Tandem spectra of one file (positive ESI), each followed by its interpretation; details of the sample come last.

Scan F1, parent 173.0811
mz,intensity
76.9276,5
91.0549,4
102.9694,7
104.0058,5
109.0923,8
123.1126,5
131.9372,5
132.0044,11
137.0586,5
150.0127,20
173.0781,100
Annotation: Precursor loses 2 H2O to 137.0586. No formula scored well. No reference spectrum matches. Retention time: 225 s.

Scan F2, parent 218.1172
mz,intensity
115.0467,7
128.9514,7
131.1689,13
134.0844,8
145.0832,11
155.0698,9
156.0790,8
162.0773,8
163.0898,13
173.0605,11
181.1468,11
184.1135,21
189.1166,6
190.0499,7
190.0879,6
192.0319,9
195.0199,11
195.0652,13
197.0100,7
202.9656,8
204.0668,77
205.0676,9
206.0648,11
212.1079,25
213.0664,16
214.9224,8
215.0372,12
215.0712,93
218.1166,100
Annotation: Tentative composition C13H16NO2+. Retention time: 265 s.

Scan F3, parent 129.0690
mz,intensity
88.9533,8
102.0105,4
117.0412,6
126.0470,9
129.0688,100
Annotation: Tentative composition C10H9+. A better scan would help confirm this. Retention time: 222 s.

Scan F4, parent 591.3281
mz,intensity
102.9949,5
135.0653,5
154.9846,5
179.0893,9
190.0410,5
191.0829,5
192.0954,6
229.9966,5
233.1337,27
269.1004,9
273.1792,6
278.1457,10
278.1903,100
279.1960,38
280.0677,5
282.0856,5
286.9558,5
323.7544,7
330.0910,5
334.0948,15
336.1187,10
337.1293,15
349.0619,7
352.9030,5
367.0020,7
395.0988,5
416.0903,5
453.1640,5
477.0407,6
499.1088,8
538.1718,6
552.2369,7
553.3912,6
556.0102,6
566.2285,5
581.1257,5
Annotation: Tentative composition C29H52O10P+. A better scan would help confirm this. Retention time: 258 s.

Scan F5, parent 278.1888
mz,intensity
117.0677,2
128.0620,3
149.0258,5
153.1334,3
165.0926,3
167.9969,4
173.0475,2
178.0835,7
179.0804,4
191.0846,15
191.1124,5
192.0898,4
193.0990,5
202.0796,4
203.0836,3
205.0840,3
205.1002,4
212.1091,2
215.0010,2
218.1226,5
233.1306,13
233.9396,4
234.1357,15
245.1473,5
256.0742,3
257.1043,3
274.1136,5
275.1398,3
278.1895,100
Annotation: Tentative composition C20H24N+. A better scan would help confirm this. Retention time: 257 s.

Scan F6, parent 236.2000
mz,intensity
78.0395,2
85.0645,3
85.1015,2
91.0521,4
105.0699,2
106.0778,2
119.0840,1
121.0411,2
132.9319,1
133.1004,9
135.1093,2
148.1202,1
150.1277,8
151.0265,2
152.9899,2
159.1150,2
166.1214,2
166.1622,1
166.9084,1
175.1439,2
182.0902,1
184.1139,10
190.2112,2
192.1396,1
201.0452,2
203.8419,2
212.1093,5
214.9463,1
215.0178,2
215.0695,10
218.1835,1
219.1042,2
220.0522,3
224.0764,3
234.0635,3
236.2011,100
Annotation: By mass alone: 150.1277 C10H16N+, 133.1004 C10H13+, 105.0699 C8H9+, 85.1015 C6H13+. No formula scored well. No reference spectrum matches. Retention time: 260 s.

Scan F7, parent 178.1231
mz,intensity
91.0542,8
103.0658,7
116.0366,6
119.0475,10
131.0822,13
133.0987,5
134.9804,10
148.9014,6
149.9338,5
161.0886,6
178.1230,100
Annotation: Tentative composition C11H16NO+. Retention time: 234 s.

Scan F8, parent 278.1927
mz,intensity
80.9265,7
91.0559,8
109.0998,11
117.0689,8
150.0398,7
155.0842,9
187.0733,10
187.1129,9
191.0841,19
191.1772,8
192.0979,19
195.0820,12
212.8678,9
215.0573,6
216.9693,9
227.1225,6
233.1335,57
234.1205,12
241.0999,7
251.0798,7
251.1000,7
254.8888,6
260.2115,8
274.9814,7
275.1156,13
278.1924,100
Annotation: Precursor loses C2H7N to 233.1335. By mass alone: 117.0689 C9H9+. No formula scored well. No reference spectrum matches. Retention time: 233 s.

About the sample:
Study organism: Homo sapiens
Instrument: maXis
Study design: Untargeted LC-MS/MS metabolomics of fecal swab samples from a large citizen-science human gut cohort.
Study: AmericanGut3K dataset
